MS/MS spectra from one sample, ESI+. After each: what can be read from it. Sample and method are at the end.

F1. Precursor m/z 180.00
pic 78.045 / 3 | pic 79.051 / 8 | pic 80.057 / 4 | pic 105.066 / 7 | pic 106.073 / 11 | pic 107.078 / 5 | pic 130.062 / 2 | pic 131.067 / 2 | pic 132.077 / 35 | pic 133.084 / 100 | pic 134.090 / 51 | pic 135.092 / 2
Reads as inorganic or metal-containing ion. A better scan would help confirm this. Estimated probability 0.78. RT 7.3 min.

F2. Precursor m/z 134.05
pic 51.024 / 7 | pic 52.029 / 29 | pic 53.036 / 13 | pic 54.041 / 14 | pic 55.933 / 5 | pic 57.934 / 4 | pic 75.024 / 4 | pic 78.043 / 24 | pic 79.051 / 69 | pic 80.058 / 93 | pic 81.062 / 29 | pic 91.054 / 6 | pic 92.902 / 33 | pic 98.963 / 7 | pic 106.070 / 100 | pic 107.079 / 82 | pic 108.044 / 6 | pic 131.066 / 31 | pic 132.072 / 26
Reads as inorganic or metal-containing ion. A better scan would help confirm this. Estimated probability 0.78. RT 7.4 min.

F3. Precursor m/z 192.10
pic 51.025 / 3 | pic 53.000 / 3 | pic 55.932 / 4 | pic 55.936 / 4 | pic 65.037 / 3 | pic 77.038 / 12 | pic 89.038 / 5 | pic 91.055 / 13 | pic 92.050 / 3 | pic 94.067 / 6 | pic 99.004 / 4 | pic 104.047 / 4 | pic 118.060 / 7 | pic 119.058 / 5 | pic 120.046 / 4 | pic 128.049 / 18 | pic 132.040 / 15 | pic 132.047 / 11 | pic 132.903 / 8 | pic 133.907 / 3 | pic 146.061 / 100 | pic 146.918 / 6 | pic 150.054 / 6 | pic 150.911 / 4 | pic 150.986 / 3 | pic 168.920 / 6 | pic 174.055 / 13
Reads as inorganic or metal-containing ion. A better scan would help confirm this. Estimated probability 0.78. RT 7.4 min.

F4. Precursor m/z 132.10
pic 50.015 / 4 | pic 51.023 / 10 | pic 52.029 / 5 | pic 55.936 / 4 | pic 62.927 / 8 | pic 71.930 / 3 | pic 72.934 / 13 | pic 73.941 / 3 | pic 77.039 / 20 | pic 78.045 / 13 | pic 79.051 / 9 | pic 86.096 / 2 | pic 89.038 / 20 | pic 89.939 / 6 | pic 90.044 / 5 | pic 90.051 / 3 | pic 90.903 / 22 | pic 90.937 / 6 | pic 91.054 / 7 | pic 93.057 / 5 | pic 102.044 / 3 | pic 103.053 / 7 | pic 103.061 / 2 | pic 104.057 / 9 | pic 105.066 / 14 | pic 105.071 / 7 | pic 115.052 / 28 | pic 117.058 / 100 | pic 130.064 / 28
Formula: undetermined. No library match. RT 7.4 min.

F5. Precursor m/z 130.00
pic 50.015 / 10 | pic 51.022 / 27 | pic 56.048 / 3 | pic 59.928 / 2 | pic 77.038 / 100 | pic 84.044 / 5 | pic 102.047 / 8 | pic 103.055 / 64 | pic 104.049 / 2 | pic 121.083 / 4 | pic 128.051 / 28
Reads as inorganic or metal-containing ion. A better scan would help confirm this. Estimated probability 0.78. RT 7.4 min.

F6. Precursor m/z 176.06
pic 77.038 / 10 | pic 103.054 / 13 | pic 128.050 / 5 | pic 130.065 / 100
Reads as inorganic or metal-containing ion. A better scan would help confirm this. Estimated probability 0.78. RT 7.4 min.

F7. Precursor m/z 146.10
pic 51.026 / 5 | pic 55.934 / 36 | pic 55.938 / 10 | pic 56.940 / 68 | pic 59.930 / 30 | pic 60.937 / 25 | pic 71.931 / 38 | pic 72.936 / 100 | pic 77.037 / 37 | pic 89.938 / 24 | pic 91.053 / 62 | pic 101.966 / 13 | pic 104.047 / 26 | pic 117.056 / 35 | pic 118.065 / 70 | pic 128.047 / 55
Reads as inorganic or metal-containing ion. A better scan would help confirm this. Estimated probability 0.78. RT 7.4 min.

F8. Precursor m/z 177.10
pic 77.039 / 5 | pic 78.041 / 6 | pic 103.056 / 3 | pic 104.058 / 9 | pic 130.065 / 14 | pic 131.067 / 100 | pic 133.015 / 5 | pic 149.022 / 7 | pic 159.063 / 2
Formula: undetermined. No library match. RT 7.4 min.

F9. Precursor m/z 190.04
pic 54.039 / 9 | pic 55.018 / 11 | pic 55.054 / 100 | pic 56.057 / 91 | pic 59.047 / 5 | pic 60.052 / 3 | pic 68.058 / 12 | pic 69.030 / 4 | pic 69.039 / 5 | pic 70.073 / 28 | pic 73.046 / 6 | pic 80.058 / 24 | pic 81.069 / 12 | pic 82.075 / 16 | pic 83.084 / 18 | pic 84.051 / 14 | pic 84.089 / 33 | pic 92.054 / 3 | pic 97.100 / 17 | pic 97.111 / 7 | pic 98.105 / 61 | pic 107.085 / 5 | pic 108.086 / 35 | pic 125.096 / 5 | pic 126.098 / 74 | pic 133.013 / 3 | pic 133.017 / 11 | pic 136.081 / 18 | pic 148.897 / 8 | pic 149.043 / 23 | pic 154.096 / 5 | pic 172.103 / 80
Reads as inorganic or metal-containing ion. A better scan would help confirm this. Estimated probability 0.78. RT 7.4 min.

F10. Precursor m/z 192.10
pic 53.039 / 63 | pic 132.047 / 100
Reads as inorganic or metal-containing ion. A better scan would help confirm this. Estimated probability 0.78. RT 7.4 min.

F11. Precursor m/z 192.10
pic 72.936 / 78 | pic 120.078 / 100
Reads as inorganic or metal-containing ion. A better scan would help confirm this. Estimated probability 0.78. RT 7.5 min.

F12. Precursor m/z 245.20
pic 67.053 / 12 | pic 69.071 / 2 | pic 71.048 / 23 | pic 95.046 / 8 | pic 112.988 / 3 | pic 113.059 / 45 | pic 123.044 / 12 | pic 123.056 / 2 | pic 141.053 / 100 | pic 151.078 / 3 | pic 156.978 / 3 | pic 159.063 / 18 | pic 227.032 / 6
Reads as inorganic or metal-containing ion. A better scan would help confirm this. Estimated probability 0.78. RT 7.5 min.

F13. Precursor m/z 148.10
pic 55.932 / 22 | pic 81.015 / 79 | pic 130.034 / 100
Reads as inorganic or metal-containing ion. A better scan would help confirm this. Estimated probability 0.73. RT 7.5 min.

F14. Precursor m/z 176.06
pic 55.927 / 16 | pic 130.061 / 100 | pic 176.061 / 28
Reads as inorganic or metal-containing ion. A better scan would help confirm this. Estimated probability 0.78. RT 7.6 min.

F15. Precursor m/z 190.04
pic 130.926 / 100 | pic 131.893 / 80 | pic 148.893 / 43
Reads as inorganic or metal-containing ion. A better scan would help confirm this. Estimated probability 0.78. RT 7.6 min.

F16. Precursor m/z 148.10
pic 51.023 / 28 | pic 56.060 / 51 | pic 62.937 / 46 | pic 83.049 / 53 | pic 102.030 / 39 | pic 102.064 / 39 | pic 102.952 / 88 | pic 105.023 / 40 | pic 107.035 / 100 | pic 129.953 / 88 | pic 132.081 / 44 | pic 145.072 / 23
Reads as inorganic or metal-containing ion. A better scan would help confirm this. Estimated probability 0.78. RT 7.6 min.

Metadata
Sample origin: Mus musculus
Mass spectrometer: ABI Sciex 5600 TripleTOF
Run details: material: serum; genotype: Ahr knockout (Ahr-/-); treatment: none (chow diet); chromatography: Reversed phase; ACQUITY UPLC BEH C18 (100 x 2.1mm,1.7um)
Data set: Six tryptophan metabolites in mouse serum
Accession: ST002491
